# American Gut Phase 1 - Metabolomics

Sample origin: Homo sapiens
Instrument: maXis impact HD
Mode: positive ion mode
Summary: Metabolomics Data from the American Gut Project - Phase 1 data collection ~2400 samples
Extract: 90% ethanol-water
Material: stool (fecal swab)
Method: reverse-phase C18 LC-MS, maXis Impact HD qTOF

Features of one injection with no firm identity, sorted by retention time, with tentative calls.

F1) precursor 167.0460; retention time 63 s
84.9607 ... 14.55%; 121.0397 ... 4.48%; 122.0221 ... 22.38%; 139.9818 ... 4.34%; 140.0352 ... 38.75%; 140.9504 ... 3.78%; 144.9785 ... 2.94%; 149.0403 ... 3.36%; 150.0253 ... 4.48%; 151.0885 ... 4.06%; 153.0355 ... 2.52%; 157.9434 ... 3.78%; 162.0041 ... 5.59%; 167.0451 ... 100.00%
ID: Ion C7H7N2O3+, likely [M+H]+ of C7H6N2O3; structure open.

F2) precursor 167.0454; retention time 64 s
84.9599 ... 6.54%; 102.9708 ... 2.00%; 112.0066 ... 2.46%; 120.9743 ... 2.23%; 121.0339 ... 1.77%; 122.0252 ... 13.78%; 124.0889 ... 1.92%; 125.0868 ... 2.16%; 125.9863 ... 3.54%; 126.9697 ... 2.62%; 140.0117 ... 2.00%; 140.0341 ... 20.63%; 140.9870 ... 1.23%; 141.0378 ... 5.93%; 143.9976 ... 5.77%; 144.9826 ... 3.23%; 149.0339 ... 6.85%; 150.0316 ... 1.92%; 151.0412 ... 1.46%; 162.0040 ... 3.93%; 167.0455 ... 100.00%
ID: The ion is C7H7N2O3+. A better scan would help confirm this.

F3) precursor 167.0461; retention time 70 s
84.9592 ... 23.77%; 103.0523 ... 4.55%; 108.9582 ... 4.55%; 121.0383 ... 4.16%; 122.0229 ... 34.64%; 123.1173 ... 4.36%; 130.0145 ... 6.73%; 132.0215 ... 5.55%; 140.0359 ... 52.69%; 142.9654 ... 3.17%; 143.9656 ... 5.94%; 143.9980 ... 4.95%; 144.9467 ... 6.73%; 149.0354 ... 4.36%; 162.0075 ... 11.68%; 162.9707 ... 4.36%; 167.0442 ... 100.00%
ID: Likely calcium adduct ion: CaC4H12N2ONa+.

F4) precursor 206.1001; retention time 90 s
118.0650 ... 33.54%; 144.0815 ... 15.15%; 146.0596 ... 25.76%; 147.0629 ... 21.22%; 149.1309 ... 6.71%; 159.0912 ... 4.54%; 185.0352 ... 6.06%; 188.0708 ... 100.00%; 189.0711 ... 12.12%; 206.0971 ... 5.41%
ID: Fragments with one fitting formula: 144.0815 C10H10N+, 118.0650 C8H8N+. No formula scored well. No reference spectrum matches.

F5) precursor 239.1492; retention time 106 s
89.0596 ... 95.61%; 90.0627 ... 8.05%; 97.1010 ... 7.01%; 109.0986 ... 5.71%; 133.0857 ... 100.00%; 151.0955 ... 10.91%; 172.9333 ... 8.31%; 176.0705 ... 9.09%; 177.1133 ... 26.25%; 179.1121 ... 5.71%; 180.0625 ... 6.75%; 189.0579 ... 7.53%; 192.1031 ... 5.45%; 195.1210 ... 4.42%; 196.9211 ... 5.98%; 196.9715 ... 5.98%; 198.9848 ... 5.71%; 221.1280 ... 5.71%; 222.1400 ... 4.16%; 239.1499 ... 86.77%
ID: Likely pentaethylene glycol, OCCOCCOCCOCCOCCO (C10H22O6, [M+H]+). A better scan would help confirm this.
Possible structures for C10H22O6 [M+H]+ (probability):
0.86 pentaethylene glycol, OCCOCCOCCOCCOCCO
0.14 not listed
Peak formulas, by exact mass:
89.0596 C4H9O2+ (piece *CCOCCO)
97.1010 C7H13+
177.1133 C8H17O4+ (piece *CCOCCOCCOCCO)
239.1499 C10H23O6+ (precursor)

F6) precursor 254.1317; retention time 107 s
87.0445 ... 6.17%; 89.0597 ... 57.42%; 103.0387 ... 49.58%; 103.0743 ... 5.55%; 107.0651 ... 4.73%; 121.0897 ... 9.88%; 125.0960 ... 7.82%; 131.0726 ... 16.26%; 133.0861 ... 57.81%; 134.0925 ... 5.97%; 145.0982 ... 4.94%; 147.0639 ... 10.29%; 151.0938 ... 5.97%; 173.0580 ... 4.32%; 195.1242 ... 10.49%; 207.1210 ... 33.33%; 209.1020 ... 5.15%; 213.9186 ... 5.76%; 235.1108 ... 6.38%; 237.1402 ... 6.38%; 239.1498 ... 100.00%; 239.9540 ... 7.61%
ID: No formula scored well. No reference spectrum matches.

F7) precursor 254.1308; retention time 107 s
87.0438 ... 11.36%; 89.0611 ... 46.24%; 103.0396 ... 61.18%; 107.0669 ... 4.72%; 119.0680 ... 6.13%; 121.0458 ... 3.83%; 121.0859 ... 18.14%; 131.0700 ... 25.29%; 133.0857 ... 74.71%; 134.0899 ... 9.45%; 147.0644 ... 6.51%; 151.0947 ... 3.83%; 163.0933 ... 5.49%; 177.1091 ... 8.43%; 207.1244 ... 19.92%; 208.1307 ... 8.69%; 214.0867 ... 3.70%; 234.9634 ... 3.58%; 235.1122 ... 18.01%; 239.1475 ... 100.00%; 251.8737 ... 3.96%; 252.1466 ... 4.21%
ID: No formula scored well. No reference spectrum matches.

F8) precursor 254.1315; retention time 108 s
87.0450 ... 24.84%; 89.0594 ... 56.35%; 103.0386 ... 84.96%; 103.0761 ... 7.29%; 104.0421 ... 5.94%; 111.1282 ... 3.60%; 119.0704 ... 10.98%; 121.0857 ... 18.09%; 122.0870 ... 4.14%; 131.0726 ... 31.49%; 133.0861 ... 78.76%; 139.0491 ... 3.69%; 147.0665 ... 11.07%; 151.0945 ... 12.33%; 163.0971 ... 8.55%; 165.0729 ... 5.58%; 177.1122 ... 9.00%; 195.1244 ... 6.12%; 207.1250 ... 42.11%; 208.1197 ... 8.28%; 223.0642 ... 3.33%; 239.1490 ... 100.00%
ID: No formula scored well. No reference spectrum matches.

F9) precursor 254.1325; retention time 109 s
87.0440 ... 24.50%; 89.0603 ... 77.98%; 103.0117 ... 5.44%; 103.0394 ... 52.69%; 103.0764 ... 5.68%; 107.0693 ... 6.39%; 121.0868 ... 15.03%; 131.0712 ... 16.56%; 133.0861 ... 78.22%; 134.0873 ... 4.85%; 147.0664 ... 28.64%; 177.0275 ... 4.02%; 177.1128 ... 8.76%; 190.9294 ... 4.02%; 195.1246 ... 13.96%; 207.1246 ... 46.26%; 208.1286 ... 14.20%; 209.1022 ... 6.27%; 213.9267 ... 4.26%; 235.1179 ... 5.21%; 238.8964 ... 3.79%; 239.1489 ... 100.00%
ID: No formula scored well. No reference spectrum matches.

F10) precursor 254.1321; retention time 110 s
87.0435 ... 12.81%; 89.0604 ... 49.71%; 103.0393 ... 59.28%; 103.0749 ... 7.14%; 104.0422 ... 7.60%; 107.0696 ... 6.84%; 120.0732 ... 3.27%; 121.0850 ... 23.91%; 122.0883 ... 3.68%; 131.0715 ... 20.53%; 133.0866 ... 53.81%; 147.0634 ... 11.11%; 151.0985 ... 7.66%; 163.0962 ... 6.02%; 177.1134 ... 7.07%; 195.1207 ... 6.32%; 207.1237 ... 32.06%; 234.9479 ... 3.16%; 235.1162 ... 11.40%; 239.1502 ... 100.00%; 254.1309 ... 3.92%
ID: Fragments with one fitting formula: 107.0696 C4H11O3+. No formula scored well. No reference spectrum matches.

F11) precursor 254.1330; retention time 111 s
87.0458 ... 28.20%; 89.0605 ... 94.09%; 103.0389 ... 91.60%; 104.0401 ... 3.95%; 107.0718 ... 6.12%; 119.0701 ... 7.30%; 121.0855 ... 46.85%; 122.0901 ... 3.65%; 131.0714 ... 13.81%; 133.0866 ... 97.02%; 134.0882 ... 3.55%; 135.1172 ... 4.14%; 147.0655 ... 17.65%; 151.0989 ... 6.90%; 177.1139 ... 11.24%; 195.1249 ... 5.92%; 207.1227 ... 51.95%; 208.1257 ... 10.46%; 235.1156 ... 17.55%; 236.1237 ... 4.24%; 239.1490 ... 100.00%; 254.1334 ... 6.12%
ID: Likely magnesium adduct ion: MgC8H21N3O3Na+.

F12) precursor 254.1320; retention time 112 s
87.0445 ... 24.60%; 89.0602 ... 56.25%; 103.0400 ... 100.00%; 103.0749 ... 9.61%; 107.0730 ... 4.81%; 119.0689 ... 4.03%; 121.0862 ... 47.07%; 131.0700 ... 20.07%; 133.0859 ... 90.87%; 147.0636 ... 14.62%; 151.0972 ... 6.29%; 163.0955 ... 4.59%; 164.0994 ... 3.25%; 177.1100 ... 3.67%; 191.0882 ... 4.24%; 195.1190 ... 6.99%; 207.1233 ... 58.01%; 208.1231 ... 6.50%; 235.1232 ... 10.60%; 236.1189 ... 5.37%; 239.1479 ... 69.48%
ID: No formula scored well. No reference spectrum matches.

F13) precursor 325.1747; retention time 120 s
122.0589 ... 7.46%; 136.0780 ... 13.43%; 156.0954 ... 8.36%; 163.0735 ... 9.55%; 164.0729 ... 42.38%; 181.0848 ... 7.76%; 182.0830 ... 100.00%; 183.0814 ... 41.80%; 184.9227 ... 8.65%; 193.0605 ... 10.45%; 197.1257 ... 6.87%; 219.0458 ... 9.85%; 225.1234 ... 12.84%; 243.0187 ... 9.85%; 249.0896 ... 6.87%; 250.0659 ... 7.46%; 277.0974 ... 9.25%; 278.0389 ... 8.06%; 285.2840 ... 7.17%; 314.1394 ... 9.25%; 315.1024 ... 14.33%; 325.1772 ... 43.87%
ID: Tentative composition C16H25N2O5+. A better scan would help confirm this. Much of the strong signal is not assigned to this ion.

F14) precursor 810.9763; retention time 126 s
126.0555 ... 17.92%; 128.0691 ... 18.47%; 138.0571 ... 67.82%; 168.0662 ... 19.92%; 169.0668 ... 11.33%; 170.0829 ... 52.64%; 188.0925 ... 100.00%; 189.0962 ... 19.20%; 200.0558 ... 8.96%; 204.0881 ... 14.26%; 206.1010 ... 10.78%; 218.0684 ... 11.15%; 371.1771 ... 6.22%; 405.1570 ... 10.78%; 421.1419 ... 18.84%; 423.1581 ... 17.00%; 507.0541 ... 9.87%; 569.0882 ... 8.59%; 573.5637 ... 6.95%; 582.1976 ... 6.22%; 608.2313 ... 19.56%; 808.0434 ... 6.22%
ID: Fragments with one fitting formula: 168.0662 C8H10NO3+, 126.0555 C6H8NO2+. No formula scored well. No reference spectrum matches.

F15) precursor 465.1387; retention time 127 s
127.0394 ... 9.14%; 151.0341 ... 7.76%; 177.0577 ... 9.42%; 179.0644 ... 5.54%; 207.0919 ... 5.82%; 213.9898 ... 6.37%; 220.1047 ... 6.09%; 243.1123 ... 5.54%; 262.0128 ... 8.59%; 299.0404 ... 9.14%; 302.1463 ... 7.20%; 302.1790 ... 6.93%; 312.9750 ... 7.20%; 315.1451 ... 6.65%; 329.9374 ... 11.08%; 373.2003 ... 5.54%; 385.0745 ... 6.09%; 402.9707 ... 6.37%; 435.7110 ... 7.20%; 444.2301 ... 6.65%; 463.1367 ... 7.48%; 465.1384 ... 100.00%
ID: Tentative composition C20H26NaO11+. A better scan would help confirm this.

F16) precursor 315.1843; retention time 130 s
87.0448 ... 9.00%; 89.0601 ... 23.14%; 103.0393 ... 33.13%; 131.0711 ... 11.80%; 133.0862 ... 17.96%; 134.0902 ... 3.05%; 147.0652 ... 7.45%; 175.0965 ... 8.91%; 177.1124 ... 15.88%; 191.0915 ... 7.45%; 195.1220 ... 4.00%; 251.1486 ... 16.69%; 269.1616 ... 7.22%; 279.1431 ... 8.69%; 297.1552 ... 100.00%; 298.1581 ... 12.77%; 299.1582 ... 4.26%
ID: Likely magnesium adduct ion: MgC15H31O3S+.

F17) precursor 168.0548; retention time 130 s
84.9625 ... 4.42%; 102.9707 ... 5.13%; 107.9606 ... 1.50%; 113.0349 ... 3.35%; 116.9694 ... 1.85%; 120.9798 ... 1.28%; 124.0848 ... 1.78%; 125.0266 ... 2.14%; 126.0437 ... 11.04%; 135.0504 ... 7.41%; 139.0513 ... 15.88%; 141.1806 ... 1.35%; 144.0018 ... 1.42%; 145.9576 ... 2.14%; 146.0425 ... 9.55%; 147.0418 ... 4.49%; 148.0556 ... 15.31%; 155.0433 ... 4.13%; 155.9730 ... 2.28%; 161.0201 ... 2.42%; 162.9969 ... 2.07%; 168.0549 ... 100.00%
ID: Mass differences fit C2H2O to 126.0437. Fragments with one fitting formula: 113.0349 C4H5N2O2+. No formula scored well. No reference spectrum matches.

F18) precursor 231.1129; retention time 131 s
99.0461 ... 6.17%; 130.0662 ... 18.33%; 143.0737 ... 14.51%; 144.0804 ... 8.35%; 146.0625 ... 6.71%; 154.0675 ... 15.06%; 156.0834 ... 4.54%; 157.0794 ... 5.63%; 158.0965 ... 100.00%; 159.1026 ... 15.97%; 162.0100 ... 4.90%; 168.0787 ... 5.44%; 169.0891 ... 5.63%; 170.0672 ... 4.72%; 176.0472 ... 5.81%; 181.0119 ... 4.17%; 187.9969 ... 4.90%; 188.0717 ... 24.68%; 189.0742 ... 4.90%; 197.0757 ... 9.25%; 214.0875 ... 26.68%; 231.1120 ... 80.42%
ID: Likely Tetrahydroharman-3-carboxylic acid, CC1NC(C(=O)O)Cc2c1[nH]c1ccccc21 (C13H14N2O2, [M+H]+). A better scan would help confirm this.
Possible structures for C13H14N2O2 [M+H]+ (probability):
0.80 Tetrahydroharman-3-carboxylic acid, CC1NC(C(=O)O)Cc2c1[nH]c1ccccc21
0.20 not listed
Peak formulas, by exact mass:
130.0662 C9H8N+ indolylmethyl (quinolinium)
143.0737 C10H9N+•
144.0804 C10H10N+ (C3H5NO2 lost)
158.0965 C11H12N+ (C2H3NO2 lost)
188.0717 C11H10NO2+ (C2H5N lost)
214.0875 C13H12NO2+ (NH3 lost)
231.1120 C13H15N2O2+ (precursor)

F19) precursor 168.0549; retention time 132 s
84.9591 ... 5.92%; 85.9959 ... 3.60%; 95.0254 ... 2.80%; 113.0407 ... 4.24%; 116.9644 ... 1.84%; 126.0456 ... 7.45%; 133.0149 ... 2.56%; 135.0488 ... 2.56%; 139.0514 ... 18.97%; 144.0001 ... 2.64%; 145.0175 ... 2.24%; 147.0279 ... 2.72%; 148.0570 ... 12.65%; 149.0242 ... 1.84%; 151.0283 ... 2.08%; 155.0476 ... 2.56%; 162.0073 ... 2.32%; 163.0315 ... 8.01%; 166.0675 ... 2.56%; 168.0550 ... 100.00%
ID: Mass differences fit NH3 to 151.0283, C2H2O to 126.0456. No formula scored well. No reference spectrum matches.

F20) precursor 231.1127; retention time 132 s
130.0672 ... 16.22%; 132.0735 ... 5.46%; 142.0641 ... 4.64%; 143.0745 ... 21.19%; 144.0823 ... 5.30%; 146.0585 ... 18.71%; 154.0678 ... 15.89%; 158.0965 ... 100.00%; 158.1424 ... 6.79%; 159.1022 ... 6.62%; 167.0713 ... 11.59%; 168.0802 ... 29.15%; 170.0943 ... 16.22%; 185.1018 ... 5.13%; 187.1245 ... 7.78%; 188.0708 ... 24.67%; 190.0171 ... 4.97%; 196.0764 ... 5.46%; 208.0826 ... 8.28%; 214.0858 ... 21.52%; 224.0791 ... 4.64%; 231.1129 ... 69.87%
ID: Likely Tetrahydroharman-3-carboxylic acid, CC1NC(C(=O)O)Cc2c1[nH]c1ccccc21 (C13H14N2O2, [M+H]+). Likely class: Harmala alkaloids. A better scan would help confirm this.
Possible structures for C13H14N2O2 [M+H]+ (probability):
0.80 Tetrahydroharman-3-carboxylic acid, CC1NC(C(=O)O)Cc2c1[nH]c1ccccc21
0.20 not listed
Peak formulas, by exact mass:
158.0965 C11H12N+ (C2H3NO2 lost)
168.0802 C12H10N+ (CH5NO2 lost)
187.1245 C12H15N2+ (CO2 lost)
188.0708 C11H10NO2+ (C2H5N lost)
196.0764 C13H10NO+ (H2O + NH3 lost)
214.0858 C13H12NO2+ (NH3 lost)
231.1129 C13H15N2O2+ (precursor)

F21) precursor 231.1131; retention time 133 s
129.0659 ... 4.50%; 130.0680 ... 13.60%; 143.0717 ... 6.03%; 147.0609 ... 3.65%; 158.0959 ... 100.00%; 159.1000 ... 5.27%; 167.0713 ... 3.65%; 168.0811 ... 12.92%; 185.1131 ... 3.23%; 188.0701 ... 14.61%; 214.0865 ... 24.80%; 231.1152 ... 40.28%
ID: Tentatively Tetrahydroharman-3-carboxylic acid, CC1NC(C(=O)O)Cc2c1[nH]c1ccccc21 (C13H14N2O2, [M+H]+). A better scan would help confirm this.
Possible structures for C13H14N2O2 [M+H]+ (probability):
0.68 Tetrahydroharman-3-carboxylic acid, CC1NC(C(=O)O)Cc2c1[nH]c1ccccc21
0.03 CC1c2c([nH]c3ccccc23)CNC1C(=O)O
0.29 not listed
Peak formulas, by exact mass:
129.0659 C5H9N2O2+
158.0959 C11H12N+ (C2H3NO2 lost)
168.0811 C12H10N+ (CH5NO2 lost)
188.0701 C11H10NO2+ (C2H5N lost)
214.0865 C13H12NO2+ (NH3 lost)
231.1152 C13H15N2O2+ (precursor)

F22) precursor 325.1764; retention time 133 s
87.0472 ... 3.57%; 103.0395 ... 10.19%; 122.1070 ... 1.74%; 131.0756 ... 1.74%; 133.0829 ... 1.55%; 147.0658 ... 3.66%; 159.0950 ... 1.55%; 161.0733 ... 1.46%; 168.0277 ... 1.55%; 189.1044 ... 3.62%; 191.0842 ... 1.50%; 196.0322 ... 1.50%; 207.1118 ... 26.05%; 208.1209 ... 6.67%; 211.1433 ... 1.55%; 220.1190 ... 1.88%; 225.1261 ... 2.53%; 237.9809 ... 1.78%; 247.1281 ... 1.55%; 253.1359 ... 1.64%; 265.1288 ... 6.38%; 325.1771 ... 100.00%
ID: Ion C16H25N2O5+, likely [M+H]+ of C16H24N2O5; structure open. A better scan would help confirm this.
Peak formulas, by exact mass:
103.0395 C4H7O3+
147.0658 C6H11O4+
208.1209 C11H16N2O2+•
211.1433 C11H19N2O2+
220.1190 C9H18NO5+
247.1281 C10H19N2O5+ (C6H6 lost)
325.1771 C16H25N2O5+ (precursor)
